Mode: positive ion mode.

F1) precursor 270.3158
156.175(417) C10H22N+
158.190(3364) C10H24N+
159.193(380)
270.316(10000) C18H40N+ precursor
What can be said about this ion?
Likely Dimethyldioctylammonium, CCCCCCCC[N+](C)(C)CCCCCCCC (C18H40N, [M]+). Class: Organonitrogen compounds. RT = 6.7 min.
Ranked candidates for C18H40N [M]+: Dimethyldioctylammonium, CCCCCCCC[N+](C)(C)CCCCCCCC: 0.83; other: 0.17

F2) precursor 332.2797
105.032(456)
149.060(1943)
150.111(438)
226.217(10000) C14H28NO+
227.219(1401)
228.218(213)
Annotation?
[M+H]+ of C18H37NO4; probably N-[2-[2-(2-hydroxyethoxy)ethoxy]ethyl]dodecanamide, CCCCCCCCCCCC(=O)NCCOCCOCCO or a near isomer. RT = 6.5 min.
Ranked candidates for C18H37NO4 [M+H]+: N-[2-[2-(2-hydroxyethoxy)ethoxy]ethyl]dodecanamide, CCCCCCCCCCCC(=O)NCCOCCOCCO: 0.75; other: 0.25

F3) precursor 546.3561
104.107(2590) C5H14NO+
143.035(2410) C6H7O4+
145.050(2666) C6H9O4+
146.982(4497)
184.074(10000) C5H15NO4P+
339.289(3611) C21H39O3+
463.307(1866)
485.264(4016)
544.339(2352)
546.358(2600) C28H53NO7P+ precursor
What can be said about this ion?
Likely formula C28H52NO7P ([M+H]+, ion C28H53NO7P+). Class: Glycerophospholipids. RT = 7.1 min

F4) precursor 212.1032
95.060(2445) C5H7N2+ (*Cc1cncn1C)
96.069(6143)
107.061(1151) C6H7N2+
109.076(10000) C6H9N2+
110.079(1242)
126.102(1873) C6H12N3+
137.045(2048)
153.067(4895) C7H9N2O2+ (*C(Cc1cncn1C)C(=O)O)
170.093(1274) C7H12N3O2+
212.102(1866) C9H14N3O3+ precursor
Best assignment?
Likely N-Acetyl-3-methylhistidine, CC(=O)NC(Cc1cncn1C)C(=O)O (C9H13N3O3, [M+H]+). Class: Carboxylic acids and derivatives. A better scan would help confirm this. RT = 0.3 min.
Ranked candidates for C9H13N3O3 [M+H]+: N-Acetyl-3-methylhistidine, CC(=O)NC(Cc1cncn1C)C(=O)O: 0.73; N-Acetyl-1-methyl-histidine, CC(=O)NC(Cc1cn(C)cn1)C(=O)O: 0.03; other: 0.24

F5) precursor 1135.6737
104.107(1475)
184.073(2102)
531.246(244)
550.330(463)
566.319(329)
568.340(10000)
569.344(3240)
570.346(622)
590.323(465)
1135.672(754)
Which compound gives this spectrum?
The ion is C60H101N2O14P2+. Much of the strong signal is not assigned to this ion. RT = 6.9 min

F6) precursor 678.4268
290.195(358)
352.232(420) C16H34NO7+
396.260(1099) C18H38NO8+
440.285(1240) C20H42NO9+
441.291(306)
484.312(1570) C22H46NO10+
485.317(394)
528.339(734) C24H50NO11+
572.363(607) C26H54NO12+
678.427(10000) C30H64NO15+ precursor
Identity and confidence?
Tentative composition C30H64NO15+. RT = 3.5 min.
Ranked candidates for C30H63NO15 [M+H]+: OCCOCCOCCOCCOCCN(CCOCCOCCOCCOCCO)CCOCCOCCOCCOCCO (in silico): 0.09; OCCOCCOCCOCCOCCOCCOCCNCCOCCOCCOCCOCCOCCOCCOCCO: 0.04; other: 0.87

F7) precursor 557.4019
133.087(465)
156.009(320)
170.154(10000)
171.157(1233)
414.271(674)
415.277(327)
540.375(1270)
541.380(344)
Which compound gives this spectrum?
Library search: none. Ranked ion formulas (unconfirmed): C26H57N2O10+, score 0.11. Precursor loses NH3 to 540.375. Fragments with one fitting formula: 170.154 C10H20NO+. RT = 5.3 min

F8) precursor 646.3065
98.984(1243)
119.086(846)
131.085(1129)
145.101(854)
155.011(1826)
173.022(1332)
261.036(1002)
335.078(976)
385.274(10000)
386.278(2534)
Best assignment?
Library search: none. Formula: undetermined. Fragments with one fitting formula: 145.101 C11H13+, 131.085 C10H11+, 119.086 C9H11+. RT = 6.6 min

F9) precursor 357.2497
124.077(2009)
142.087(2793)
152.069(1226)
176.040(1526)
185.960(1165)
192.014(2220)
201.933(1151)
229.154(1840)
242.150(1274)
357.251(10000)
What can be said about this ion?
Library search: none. Formula: undetermined. Fragments with one fitting formula: 142.087 C7H12NO2+. RT = 0.2 min

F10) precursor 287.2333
127.112(2225) C8H15O+ (*C(=O)CCCCCCC)
184.170(10000) C11H22NO+ (*CCCNC(=O)CCCCCCC)
185.173(1141)
What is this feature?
Likely carboxymethyl-dimethyl-[3-(octanoylamino)propyl]azanium, CCCCCCCC(=O)NCCC[N+](C)(C)CC(=O)[O-] (C15H30N2O3, [M+H]+). RT = 4.2 min.
Ranked candidates for C15H30N2O3 [M+H]+: carboxymethyl-dimethyl-[3-(octanoylamino)propyl]azanium, CCCCCCCC(=O)NCCC[N+](C)(C)CC(=O)[O-]: 0.82; other: 0.18

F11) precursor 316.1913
105.032(851)
112.077(1997) C6H10NO+ (*C(=O)N1CCCCC1)
135.045(10000) C8H7O2+
136.045(580)
149.060(2181) C9H9O2+ (*C=Cc1ccc2c(c1)OCO2)
150.065(696)
154.112(382)
194.157(634)
213.092(1069) C14H13O2+
Which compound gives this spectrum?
Likely piperettine, O=C(CCCCC=Cc1ccc2c(c1)OCO2)N1CCCCC1 (C19H25NO3, [M+H]+). Class: Benzodioxoles. RT = 6.7 min.
Ranked candidates for C19H25NO3 [M+H]+: piperettine, O=C(CCCCC=Cc1ccc2c(c1)OCO2)N1CCCCC1: 0.78; other: 0.22

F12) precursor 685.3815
177.114(674)
184.074(686)
413.201(511) C17H33O11+
503.321(499) C24H48NaO9+
561.400(842) C28H58NaO9+
605.344(596)
605.423(10000) C30H62NaO10+
606.430(3574)
607.436(903)
622.030(1270)
Annotation?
Likely formula C30H62O13S ([M+Na]+, ion C30H62NaO13S+). RT = 7.4 min.
Ranked candidates for C30H62O13S [M+Na]+: CCCCCCCCCCCCOCCOCCOCCOCCOCCOCCOCCOCCOCCOS(=O)(=O)O: 0.48; other: 0.52

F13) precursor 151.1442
58.068(3110)
59.075(1012)
76.076(10000) C3H10NO+
77.080(332)
Best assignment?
Tentative composition C6H19N2O2+. This spectrum alone may not be enough to confirm it. RT = 0.3 min

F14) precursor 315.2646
155.143(1287) C10H19O+
212.201(10000) C13H26NO+
213.204(1296)
What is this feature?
[M+H]+ of C17H34N2O3; best candidate, uncertain: 2-[3-(decanoylamino)propyl-dimethylazaniumyl]acetate, CCCCCCCCCC(=O)NCCC[N+](C)(C)CC(=O)[O-]. RT = 5.0 min.
Ranked candidates for C17H34N2O3 [M+H]+: 2-[3-(decanoylamino)propyl-dimethylazaniumyl]acetate, CCCCCCCCCC(=O)NCCC[N+](C)(C)CC(=O)[O-]: 0.54; other: 0.46

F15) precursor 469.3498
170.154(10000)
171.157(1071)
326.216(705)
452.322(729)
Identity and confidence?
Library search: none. Formula: undetermined. Fragments with one fitting formula: 170.154 C10H20NO+. RT = 5.2 min

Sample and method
Source given for the study: food metagenome
Mass spectrometer: maXis
Study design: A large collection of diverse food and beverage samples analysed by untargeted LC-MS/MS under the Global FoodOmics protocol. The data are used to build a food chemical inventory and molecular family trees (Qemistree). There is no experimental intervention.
Sample metadata: material: cod
Project: GFOP - subsets - Qemistree
